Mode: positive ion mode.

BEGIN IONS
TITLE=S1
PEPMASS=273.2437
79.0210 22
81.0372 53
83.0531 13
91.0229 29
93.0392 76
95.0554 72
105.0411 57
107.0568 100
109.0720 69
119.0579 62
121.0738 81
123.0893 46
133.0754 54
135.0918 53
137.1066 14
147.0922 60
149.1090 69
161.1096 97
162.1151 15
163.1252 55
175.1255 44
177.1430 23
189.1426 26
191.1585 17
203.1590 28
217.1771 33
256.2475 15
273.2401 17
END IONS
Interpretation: No formula scored well. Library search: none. Observed at 6.1 min.

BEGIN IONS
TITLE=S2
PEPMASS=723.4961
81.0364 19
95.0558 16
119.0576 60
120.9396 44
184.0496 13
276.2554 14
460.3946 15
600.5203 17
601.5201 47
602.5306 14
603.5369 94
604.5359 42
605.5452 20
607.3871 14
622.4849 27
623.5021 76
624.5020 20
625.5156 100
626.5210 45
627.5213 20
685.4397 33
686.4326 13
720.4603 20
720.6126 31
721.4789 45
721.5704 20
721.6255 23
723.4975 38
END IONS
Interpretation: Likely formula C39H73O8P ([M+Na]+, ion C39H73NaO8P+). Observed at 7.6 min.

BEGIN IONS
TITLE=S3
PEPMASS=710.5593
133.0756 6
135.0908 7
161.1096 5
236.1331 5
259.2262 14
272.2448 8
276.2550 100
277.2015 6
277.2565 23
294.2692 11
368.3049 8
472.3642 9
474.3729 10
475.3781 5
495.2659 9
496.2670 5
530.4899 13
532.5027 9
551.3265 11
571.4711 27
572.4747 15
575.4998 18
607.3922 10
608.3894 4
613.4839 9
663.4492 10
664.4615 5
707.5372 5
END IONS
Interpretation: Ion formula probably C41H76NO8+. This scan alone may not settle the call. Observed at 7.1 min.

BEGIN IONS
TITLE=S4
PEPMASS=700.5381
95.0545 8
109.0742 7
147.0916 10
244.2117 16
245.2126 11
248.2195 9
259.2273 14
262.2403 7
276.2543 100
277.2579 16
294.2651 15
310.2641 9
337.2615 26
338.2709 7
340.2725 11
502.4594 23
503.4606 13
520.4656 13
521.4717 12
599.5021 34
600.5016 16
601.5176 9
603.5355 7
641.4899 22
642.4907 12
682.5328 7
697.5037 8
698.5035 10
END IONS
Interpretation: Tentatively the lipid HexCer 33:2;O3 (C39H73NO9, [M+H]+). Observed at 6.7 min.
Fragment ions: 245.2126 = C17H27N+•; 259.2273 = C15H31O3+; 276.2543 = C15H34NO3+; 337.2615 = C20H35NO3+•; 503.4606 = C37H59+; 520.4656 = C37H60O+•; 521.4717 = C37H61O+; 600.5016 = C38H66NO4+; 642.4907 = C36H68NO8+ (loss of C3H6O)

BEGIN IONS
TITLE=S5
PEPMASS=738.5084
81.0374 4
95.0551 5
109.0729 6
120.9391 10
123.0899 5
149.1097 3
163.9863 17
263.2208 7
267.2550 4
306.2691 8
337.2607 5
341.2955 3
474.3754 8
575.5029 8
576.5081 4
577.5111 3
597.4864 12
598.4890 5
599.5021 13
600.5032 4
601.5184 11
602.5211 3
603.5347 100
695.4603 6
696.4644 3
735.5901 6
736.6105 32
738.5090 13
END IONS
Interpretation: Ion formula probably C41H73NO8P+. Observed at 6.9 min.
Fragment ions: 263.2208 = C14H31O4+; 575.5029 = C37H67O4+; 599.5021 = C39H67O4+; 601.5184 = C39H69O4+; 603.5347 = C39H71O4+; 738.5090 = precursor

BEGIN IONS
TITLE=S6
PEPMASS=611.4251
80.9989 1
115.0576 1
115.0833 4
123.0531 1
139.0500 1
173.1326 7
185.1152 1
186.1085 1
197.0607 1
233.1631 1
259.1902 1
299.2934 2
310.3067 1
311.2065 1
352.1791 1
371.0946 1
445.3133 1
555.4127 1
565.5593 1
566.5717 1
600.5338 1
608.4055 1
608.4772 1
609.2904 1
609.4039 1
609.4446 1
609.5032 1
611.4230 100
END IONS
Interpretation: Small ions: 173.1326 C13H17+, 139.0500 C6H7N2O2+. No formula scored well. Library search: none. Observed at 7.1 min.

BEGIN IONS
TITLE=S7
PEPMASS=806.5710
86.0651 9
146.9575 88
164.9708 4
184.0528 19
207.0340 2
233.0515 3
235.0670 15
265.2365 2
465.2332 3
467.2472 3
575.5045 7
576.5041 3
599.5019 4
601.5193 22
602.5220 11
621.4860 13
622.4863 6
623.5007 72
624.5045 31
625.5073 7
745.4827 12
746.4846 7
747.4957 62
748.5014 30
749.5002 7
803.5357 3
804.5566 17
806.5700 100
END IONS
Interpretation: Ion formula probably C46H81NO8P+. Observed at 6.3 min.
Fragment ions: 575.5045 = C37H67O4+; 599.5019 = C39H67O4+; 601.5193 = C39H69O4+; 747.4957 = C43H72O8P+ (loss of C3H9N); 806.5700 = precursor

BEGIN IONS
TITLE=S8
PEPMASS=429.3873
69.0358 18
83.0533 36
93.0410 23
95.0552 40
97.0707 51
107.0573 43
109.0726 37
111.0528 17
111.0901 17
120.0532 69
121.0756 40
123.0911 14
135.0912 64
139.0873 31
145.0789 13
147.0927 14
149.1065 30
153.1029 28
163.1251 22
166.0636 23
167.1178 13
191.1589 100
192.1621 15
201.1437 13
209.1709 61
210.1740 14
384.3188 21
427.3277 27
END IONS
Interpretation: Small ions: 153.1029 C8H13N2O+, 149.1065 C9H13N2+, 139.0873 C7H11N2O+, 135.0912 C8H11N2+, 123.0911 C7H11N2+, 121.0756 C7H9N2+. No formula scored well. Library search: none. Observed at 6.2 min.

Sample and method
Organism: Bolbitius titubans
Acquired on: impact HD
Run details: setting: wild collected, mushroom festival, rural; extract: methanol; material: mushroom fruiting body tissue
Study: Mount Pisgah Mushrooms 2019 Samples
Keywords: Mushrooms, Mount Pisgah
